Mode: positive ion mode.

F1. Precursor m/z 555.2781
555.2762   1000 precursor
335.0941   933 C11H20NaO10+
333.0778   230 C11H18NaO10+
Ion C26H44NaO11+, likely [M+Na]+ of C26H44O11; structure open. Confidence 0.87. RT 187 s.

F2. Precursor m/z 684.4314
469.3306   1000
451.3178   381
173.1320   356 C13H17+
141.0902   208 C8H13O2+
433.3084   177
175.1475   174 C13H19+
95.0853   164 C7H11+
317.2117   152 C20H29O3+
161.1321   152 C12H17+
189.1635   148 C14H21+
175.1115   145 C12H15O+
309.2202   140 C22H29O+
327.2314   138 C22H31O2+
121.1010   137 C9H13+
167.1066   135 C10H15O2+
107.0855   130 C8H11+
171.1168   130 C13H15+
149.0959   126 C10H13O+
119.0853   125 C9H11+
487.3419   124 C30H47O5+
109.1011   121 C8H13+
135.0804   108 C9H11O+
147.1169   107 C11H15+
179.1427   106 C12H19O+
131.0852   104 C10H11+
113.0960   103 C7H13O+
285.2204   94 C20H29O+
145.1011   93 C11H13+
423.3260   92
85.0284   90 C4H5O2+
159.1165   90 C12H15+
383.2587   89
231.1725   82
405.3164   82
105.0698   55 C8H9+
133.1014   55 C10H13+
Ion C36H62NO11+, likely [M+NH4]+ of C36H58O11; structure open. Confidence 0.96. RT 175 s.

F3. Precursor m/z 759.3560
699.3328   1000 C36H52NaO12+
759.3585   433 precursor
367.1361   346
184.0734   86
722.5588   62
374.7740   58
130.1458   52
112.0513   46
187.1204   42
Best ion formula, uncertain: C38H56NaO14+. Confidence 0.79. RT 170 s.

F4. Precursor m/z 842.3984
499.3041   1000 C30H43O6+
111.0802   816 C7H11O+
481.2938   571 C30H41O5+
139.0751   269 C8H11O2+
369.2053   265 C23H29O4+
387.2155   257
165.0907   204 C10H13O2+
123.0801   203 C8H11O+
174.0581   202 C7H12NO2S+
602.3138   168
189.1270   152 C13H17O+
661.3572   148
341.2102   123 C22H29O3+
183.1166   122 C14H15+
323.2001   118 C22H27O2+
187.1115   118 C13H15O+
680.3454   115 C35H54NO10S+
97.0646   114 C6H9O+
283.1684   108 C19H23O2+
135.0801   106 C9H11O+
315.1948   100 C20H27O3+
137.0957   97 C9H13O+
463.2839   96 C30H39O4+
159.1167   92 C12H15+
95.0853   91 C7H11+
620.3260   89
147.1163   89 C11H15+
281.1894   87 C20H25O+
175.1116   81 C12H15O+
145.1008   81 C11H13+
297.1832   75 C20H25O2+
107.0854   75 C8H11+
109.1010   75 C8H13+
171.1164   75 C13H15+
265.1582   73 C19H21O+
309.1845   72 C21H25O2+
Best ion formula, uncertain: C41H64NO15S+. Confidence 0.69. RT 180 s.

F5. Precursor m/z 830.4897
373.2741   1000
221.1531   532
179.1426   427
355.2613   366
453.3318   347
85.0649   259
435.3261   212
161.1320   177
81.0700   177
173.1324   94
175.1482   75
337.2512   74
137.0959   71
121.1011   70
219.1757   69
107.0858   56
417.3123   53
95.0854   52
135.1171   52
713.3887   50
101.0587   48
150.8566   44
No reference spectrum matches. Formula: undetermined. Small ions: 173.1324 C13H17+, 161.1320 C12H17+, 135.1171 C10H15+, 121.1011 C9H13+, 107.0858 C8H11+, 95.0854 C7H11+, 85.0649 C5H9O+, 81.0700 C6H9+. RT 169 s.

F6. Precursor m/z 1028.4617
111.0803   1000 C7H11O+
499.3045   689
481.2941   589
145.0605   406 C5H9N2O3+
139.0751   345 C8H11O2+
369.2053   326
123.0802   288 C8H11O+
165.0908   276 C10H13O2+
387.2160   240
177.0325   235
97.0647   188 C6H9O+
189.1270   188 C13H17O+
137.0959   176 C9H13O+
183.1167   162 C14H15+
187.1114   154 C13H15O+
162.0218   152 C5H8NO3S+
179.0482   149
135.0801   149 C9H11O+
315.1949   123 C20H27O3+
341.2107   122
323.1999   121
175.1115   117 C12H15O+
95.0854   115 C7H11+
145.1008   115 C11H13+
283.1685   114
159.1167   113 C12H15+
171.1168   106 C13H15+
147.1165   105 C11H15+
109.1011   102 C8H13+
107.0853   101 C8H11+
149.0957   100 C10H13O+
297.1842   96
308.0902   91
231.0437   88
866.4055   87
788.3784   87
Ion C48H74N3O19S+, likely [M+H]+ of C48H73N3O19S; structure open. Confidence 0.73. RT 181 s.

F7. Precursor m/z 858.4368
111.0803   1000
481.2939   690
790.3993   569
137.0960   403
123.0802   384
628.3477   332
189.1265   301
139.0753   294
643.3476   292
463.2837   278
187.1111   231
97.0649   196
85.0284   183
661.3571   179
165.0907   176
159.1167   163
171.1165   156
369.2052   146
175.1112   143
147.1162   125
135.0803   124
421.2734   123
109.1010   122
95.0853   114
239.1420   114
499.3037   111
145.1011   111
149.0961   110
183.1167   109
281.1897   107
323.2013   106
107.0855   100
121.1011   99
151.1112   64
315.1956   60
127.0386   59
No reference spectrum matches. Formula: undetermined. Small ions: 171.1165 C13H15+, 159.1167 C12H15+, 149.0961 C10H13O+, 147.1162 C11H15+, 145.1011 C11H13+, 137.0960 C9H13O+, 121.1011 C9H13+, 109.1010 C8H13+, 107.0855 C8H11+, 97.0649 C6H9O+, 95.0853 C7H11+, 85.0284 C4H5O2+. RT 194 s.

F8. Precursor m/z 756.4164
499.3045   1000 C30H43O6+
111.0803   331 C7H11O+
481.2939   198
184.0730   142 C9H12O4+•
369.2054   130 C23H29O4+
387.2160   129 C23H31O5+
139.0750   116 C8H11O2+
165.0907   86 C10H13O2+
341.2105   61 C22H29O3+
123.0800   57 C8H11O+
183.1168   57 C14H15+
405.2259   54 C23H33O6+
135.0805   54 C9H11O+
137.0958   49 C9H13O+
95.0853   47 C7H11+
315.1953   46 C20H27O3+
323.1996   44 C22H27O2+
283.1695   44 C19H23O2+
Ion C38H62NO14+, likely [M+NH4]+ of C38H58O14; structure open. Class: Steroids and steroid derivatives. Confidence 0.72. RT 192 s.
Ranked candidates for C38H58O14 [M+NH4]+: CC(=O)OC(C)(C)C=CC(=O)C(C)(O)C1C(O)CC2(C)C3C(O)C=C4C(CC(OC5OC(CO)C(O)C(O)C5O)C(O)C4(C)C)C3(C)C(=O)CC12C (in silico): 0.10; other: 0.90

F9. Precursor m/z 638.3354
499.3042   1000 C30H43O6+
111.0802   582 C7H11O+
481.2944   491 C30H41O5+
369.2049   321 C23H29O4+
387.2176   256
122.0267   224 C3H8NO2S+
123.0803   108 C8H11O+
165.0909   99 C10H13O2+
139.0752   96 C8H11O2+
367.2284   94 C21H35O3S+
97.0648   90 C6H9O+
323.2013   88 C22H27O2+
113.0958   83 C7H13O+
341.2104   77 C22H29O3+
283.1678   70 C19H23O2+
315.1958   69 C20H27O3+
109.1009   69 C8H13+
586.1741   62
242.7261   62
440.8540   62
135.0806   61 C9H11O+
107.0851   60 C8H11+
289.7393   60
110.0607   57 C6H8NO+
337.0609   53
95.0493   50 C6H7O+
120.8424   49
Ion C33H52NO9S+, likely [M+H]+ of C33H51NO9S; structure open. Confidence 0.73. RT 184 s.
Ranked candidates for C33H51NO9S [M+H]+: CC1(C)C(=O)C(O)CC2C1=CCC1C2(C)C(=O)CC2(C)C(C(C)(O)C(=O)CC(SCC(N)C(=O)O)C(C)(C)O)C(O)CC12C (in silico): 0.14; other: 0.86

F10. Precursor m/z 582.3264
385.2369   1000 C24H33O4+
367.2264   528
343.2265   430 C22H31O3+
325.2155   428 C22H29O2+
307.2047   214 C22H27O+
135.0803   154 C9H11O+
137.0959   151 C9H13O+
179.1062   144 C11H15O2+
189.1270   139 C13H17O+
341.2105   138 C22H29O3+
223.1480   121 C17H19+
403.2468   114 C24H35O5+
175.1115   110 C12H15O+
147.1165   109 C11H15+
349.2157   101
249.1640   88 C19H21+
107.0854   76 C8H11+
149.0959   74 C10H13O+
291.1733   72 C21H23O+
171.1166   65 C13H15+
163.0750   61 C10H11O2+
265.1943   60 C20H25+
145.1012   58 C11H13+
263.1790   55 C20H23+
289.1942   55 C22H25+
177.0907   53 C11H13O2+
95.0855   52 C7H11+
83.0491   51 C5H7O+
161.1322   49 C12H17+
93.0700   49 C7H9+
209.1323   48 C16H17+
151.1113   47 C10H15O+
181.0855   46 C10H13O3+
133.1011   45 C10H13+
157.1009   43 C12H13+
119.0853   41 C9H11+
Tentatively CC(=O)C1C(O)CC2(C)C3CC=C4C(CC(OC5OC(CO)C(O)C(O)C5O)C(=O)C4(C)C)C3(C)C(=O)CC12C or a related isomer (C30H44O10, [M+NH4]+). Class: Steroids and steroid derivatives. Confidence 0.51. RT 180 s.
Ranked candidates for C30H44O10 [M+NH4]+: CC(=O)C1C(O)CC2(C)C3CC=C4C(CC(OC5OC(CO)C(O)C(O)C5O)C(=O)C4(C)C)C3(C)C(=O)CC12C: 0.39; other: 0.61

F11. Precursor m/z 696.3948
481.2939   1000
111.0803   611 C7H11O+
463.2832   522
499.3047   502 C30H43O6+
135.0801   448 C9H11O+
95.0490   368 C6H7O+
139.0751   366 C8H11O2+
123.0802   339 C8H11O+
625.3356   297 C36H49O9+
175.1116   281 C12H15O+
165.0908   278 C10H13O2+
161.0958   272 C11H13O+
189.1267   263 C13H17O+
113.0594   256 C6H9O2+
171.1165   241 C13H15+
149.0958   240 C10H13O+
241.1579   233 C17H21O+
203.1424   218 C14H19O+
147.1165   208 C11H15+
325.2146   208 C22H29O2+
595.3256   206 C35H47O8+
97.0647   201 C6H9O+
159.1166   186 C12H15+
187.1114   169 C13H15O+
107.0854   168 C8H11+
137.0959   164 C9H13O+
179.1064   159 C11H15O2+
445.2734   154
145.1010   150 C11H13+
119.0855   147 C9H11+
133.1010   147 C10H13+
369.2037   147 C23H29O4+
121.1008   134 C9H13+
157.1007   132 C12H13+
387.2148   131 C23H31O5+
95.0854   130 C7H11+
Ion C36H58NO12+, likely [M+NH4]+ of C36H54O12; structure open. Confidence 0.99. RT 172 s.
Ranked candidates for C36H54O12 [M+NH4]+: arvenin III, CC(C)(O)C=CC(=O)C(C)(O)C1C(O)CC2(C)C3CC=C4C(CC(OC5OC(CO)C(O)C(O)C5O)C(=O)C4(C)C)C3(C)C(=O)CC12C: 0.12; other: 0.88

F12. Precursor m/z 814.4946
373.2730   1000 C24H37O3+
221.1534   443 C14H21O2+
355.2631   292 C24H35O2+
179.1421   247 C12H19O+
85.0649   245 C5H9O+
109.1013   160 C8H13+
337.2538   157 C24H33O+
437.3385   102 C30H45O2+
175.1481   83 C13H19+
173.1324   51 C13H17+
121.1010   49 C9H13+
189.1634   45 C14H21+
199.1481   44 C15H19+
135.1168   43 C10H15+
Ion C42H72NO14+, likely [M+NH4]+ of C42H68O14; structure open. This ion alone may not settle the call. Confidence 0.81. RT 191 s.

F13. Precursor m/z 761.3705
761.3719   1000 precursor
351.1425   178
701.3538   167 C38H53O12+
323.0464   53
286.7977   52
358.2155   51
107.8898   50
158.1696   48
79.0357   42
Ion C38H58NaO14+, likely [M+Na]+ of C38H58O14; structure open. Confidence 0.89. RT 195 s.

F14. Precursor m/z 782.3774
620.3244   1000 C33H50NO8S+
97.0645   224 C6H9O+
174.0579   181 C7H12NO2S+
184.0731   158 C9H12O4+•
481.2933   156 C30H41O5+
111.0803   116 C7H11O+
139.0749   63 C8H11O2+
122.0264   63 C3H8NO2S+
95.0490   54 C6H7O+
265.1938   47 C20H25+
Ion C39H60NO13S+, likely [M+H]+ of C39H59NO13S; structure open. This scan alone may not settle the call. Confidence 0.75. RT 172 s.

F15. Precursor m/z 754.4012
109.0646   1000 C7H9O+
479.2780   628
557.3101   493 C32H45O8+
497.2902   361 C30H41O6+
137.0597   331 C8H9O2+
539.2991   318
169.0858   304 C9H13O3+
189.1271   228 C13H17O+
111.0802   204 C7H11O+
163.0747   188 C10H11O2+
135.0802   186 C9H11O+
147.1167   163 C11H15+
175.1113   152 C12H15O+
401.2344   151 C27H31NO2+•
461.2660   140
145.1008   133 C11H13+
151.1117   112 C10H15O+
95.0491   111 C6H7O+
149.0959   107 C10H13O+
325.2158   104 C22H29O2+
137.0957   99 C9H13O+
171.1164   91 C13H15+
125.0599   91 C7H9O2+
469.2956   90 C29H41O5+
121.1011   87 C9H13+
83.0490   62 C5H7O+
187.1115   58 C13H15O+
521.2877   58
385.2370   53 C24H33O4+
177.0904   53 C11H13O2+
111.0439   53 C6H7O2+
123.0801   53 C8H11O+
93.0698   52 C7H9+
307.2043   52 C22H27O+
107.0854   51 C8H11+
159.1170   49 C12H15+
Ion C38H60NO14+, likely [M+NH4]+ of C38H56O14; structure open. Confidence 0.86. RT 195 s.

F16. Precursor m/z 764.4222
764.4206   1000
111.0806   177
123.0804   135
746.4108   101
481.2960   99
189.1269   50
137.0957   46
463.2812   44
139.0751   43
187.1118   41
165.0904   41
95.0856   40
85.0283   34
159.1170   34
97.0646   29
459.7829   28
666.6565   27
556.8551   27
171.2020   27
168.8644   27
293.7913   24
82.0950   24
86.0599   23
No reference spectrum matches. Formula: undetermined. Neutral losses: H2O to 746.4108. Small ions: 159.1170 C12H15+, 123.0804 C8H11O+, 111.0806 C7H11O+, 95.0856 C7H11+, 86.0599 C4H8NO+, 85.0283 C4H5O2+. RT 167 s.

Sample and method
Source: Cucumis melo and Bacillus subtilis
MS platform: Q Exactive
Preparation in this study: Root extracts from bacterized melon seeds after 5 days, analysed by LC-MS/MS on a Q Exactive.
Sample metadata: setting: root position: mitad; material: seed root; strain: FZB42; time: 5 days; genotype: bmyA fen double knockout
Dataset: Bacterized roots 3
Keywords: bacterial interactions
Accession: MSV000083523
